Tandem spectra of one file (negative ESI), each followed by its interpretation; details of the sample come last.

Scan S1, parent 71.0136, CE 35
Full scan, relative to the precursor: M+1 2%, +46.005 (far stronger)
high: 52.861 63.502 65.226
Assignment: Tentative composition C3H3O2-. May be an in-source fragment. Some main peaks are unassigned, so the spectrum may be mixed. Eluted at 139 s.

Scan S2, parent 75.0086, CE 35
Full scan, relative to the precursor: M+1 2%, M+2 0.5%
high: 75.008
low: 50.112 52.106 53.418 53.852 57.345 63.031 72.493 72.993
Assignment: Ion formula C2H3O3-; adduct and structure open. This scan alone may not settle the call. Eluted at 140 s.

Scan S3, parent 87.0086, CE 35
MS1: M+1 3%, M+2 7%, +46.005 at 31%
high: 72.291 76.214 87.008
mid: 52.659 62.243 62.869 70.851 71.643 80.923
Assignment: Tentative composition C3H3O3-. This scan alone may not settle the call. Some main peaks are unassigned, so the spectrum may be mixed. Eluted at 141 s.

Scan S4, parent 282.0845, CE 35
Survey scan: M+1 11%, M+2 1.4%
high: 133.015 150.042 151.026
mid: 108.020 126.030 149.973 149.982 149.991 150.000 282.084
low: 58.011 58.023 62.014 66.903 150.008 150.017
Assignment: [M-H]- of C10H13N5O5, probably Guanosine, Nc1nc2c(ncn2C2OC(CO)C(O)C2O)c(=O)[nH]1. Likely class: Purine nucleosides. Eluted at 141 s.
Peak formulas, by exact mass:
  108.020 C4H2N3O-
  126.030 C4H4N3O2-
  150.042 C5H4N5O- (*n1cnc2c(=O)[nH]c(N)nc21)
  151.026 C5H3N4O2-
  282.084 C10H12N5O5- (precursor)
Candidates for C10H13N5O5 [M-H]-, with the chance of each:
  0.77 Guanosine, Nc1nc2c(ncn2C2OC(CO)C(O)C2O)c(=O)[nH]1
  0.23 other

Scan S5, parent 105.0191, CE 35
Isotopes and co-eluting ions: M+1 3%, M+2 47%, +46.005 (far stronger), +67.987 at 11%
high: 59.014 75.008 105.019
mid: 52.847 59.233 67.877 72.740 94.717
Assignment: Ion formula C3H5O4-; adduct and structure open. Likely class: Organooxygen compounds. Eluted at 142 s.
Peak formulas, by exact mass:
  59.014 C2H3O2- loss of CH2O2
  75.008 C2H3O3- loss of CH2O
  105.019 C3H5O4- (precursor)

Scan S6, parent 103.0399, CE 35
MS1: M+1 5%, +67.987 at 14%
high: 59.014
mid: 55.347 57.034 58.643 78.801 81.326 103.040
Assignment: Ion formula C4H7O3-; adduct and structure open. Eluted at 142 s.
Peak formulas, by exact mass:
  57.034 C3H5O- loss of CH2O2
  59.014 C2H3O2- loss of C2H4O
  103.040 C4H7O3- (precursor)

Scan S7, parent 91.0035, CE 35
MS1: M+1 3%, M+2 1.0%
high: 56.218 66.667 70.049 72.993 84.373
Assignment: Tentative composition C2H3O4-. This scan alone may not settle the call. Some main peaks are unassigned, so the spectrum may be mixed. Eluted at 143 s.

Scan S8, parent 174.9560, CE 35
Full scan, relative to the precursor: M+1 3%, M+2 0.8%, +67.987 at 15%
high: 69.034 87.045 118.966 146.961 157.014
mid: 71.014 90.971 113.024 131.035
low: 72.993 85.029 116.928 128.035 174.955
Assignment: Losses from the precursor: CO to 146.961. No confident formula. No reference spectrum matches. Eluted at 143 s.

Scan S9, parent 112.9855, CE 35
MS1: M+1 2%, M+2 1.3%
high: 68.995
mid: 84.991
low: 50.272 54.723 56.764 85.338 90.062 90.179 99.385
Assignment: Likely formula C2HF3O2 ([M-H]-, ion C2F3O2-). This scan alone may not settle the call. Eluted at 144 s.
Peak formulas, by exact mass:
  68.995 CF3- loss of CO2
  84.991 CF3O- loss of CO
Candidates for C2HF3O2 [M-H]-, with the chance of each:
  0.37 Trifluoroacetic acid, O=C(O)C(F)(F)F
  0.20 2,2-difluoro-2-hydroxyacetyl fluoride, O=C(F)C(O)(F)F
  0.43 other

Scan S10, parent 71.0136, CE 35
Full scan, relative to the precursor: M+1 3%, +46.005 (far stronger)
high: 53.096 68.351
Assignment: Ion formula C3H3O2-; adduct and structure open. This ion alone may not settle the call. Some main peaks are unassigned, so the spectrum may be mixed. Eluted at 144 s.

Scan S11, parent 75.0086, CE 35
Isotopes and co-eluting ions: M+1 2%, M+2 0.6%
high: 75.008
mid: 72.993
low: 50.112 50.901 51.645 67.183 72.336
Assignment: Ion formula C2H3O3-; adduct and structure open. This scan alone may not settle the call. Eluted at 145 s.

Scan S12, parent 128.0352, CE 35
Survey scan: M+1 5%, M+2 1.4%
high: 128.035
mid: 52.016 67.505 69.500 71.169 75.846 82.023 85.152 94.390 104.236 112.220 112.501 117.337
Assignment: Ion formula C5H6NO3-; adduct and structure open. This scan alone may not settle the call. Some main peaks are unassigned, so the spectrum may be mixed. Eluted at 145 s.

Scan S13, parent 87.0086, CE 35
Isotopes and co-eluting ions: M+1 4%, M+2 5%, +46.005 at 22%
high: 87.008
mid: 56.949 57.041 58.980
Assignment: Tentative composition C3H3O3-. This scan alone may not settle the call. Eluted at 146 s.

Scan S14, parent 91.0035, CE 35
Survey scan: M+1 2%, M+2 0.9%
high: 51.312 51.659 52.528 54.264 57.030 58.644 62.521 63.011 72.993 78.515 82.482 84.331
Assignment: Tentative composition C2H3O4-. This scan alone may not settle the call. Some main peaks are unassigned, so the spectrum may be mixed. Eluted at 146 s.

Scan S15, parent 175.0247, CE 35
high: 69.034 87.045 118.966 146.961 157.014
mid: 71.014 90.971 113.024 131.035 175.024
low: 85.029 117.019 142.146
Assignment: Ion formula C6H7O6-; adduct and structure open. Some main peaks are unassigned, so the spectrum may be mixed. The spectrum may be mixed. Eluted at 147 s.

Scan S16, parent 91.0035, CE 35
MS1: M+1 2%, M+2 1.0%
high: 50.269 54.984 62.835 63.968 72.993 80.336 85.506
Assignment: Tentative composition C2H3O4-. This scan alone may not settle the call. Some main peaks are unassigned, so the spectrum may be mixed. Eluted at 150 s.

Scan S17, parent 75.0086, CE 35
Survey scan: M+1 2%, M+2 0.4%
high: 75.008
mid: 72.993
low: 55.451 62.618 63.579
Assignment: Ion formula C2H3O3-; adduct and structure open. This scan alone may not settle the call. Eluted at 150 s.

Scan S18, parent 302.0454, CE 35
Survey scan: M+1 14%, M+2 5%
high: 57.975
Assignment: Tentative composition C10H12N3O6S-. This scan alone may not settle the call. Eluted at 151 s.
Peak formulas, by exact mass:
  57.975 CNS-

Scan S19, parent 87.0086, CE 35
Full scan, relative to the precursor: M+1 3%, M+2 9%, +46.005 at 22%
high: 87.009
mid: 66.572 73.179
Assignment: Tentative composition C3H3O3-. This scan alone may not settle the call. Eluted at 151 s.

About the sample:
Species: Homo sapiens
MS platform: Thermo Fusion Tribrid Orbitrap
Preparation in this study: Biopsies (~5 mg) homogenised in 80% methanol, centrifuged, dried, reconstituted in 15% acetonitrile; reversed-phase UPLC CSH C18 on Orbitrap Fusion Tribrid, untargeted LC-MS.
Clinical group: ulcerative colitis
Treatment: before FMT-AID
Material: colon biopsy
Run details: sample source: Biopsy; chromatography: Reversed phase; ACQUITY UPLC CSH C18 (100 x 1 mm, 1.7 um)
Project: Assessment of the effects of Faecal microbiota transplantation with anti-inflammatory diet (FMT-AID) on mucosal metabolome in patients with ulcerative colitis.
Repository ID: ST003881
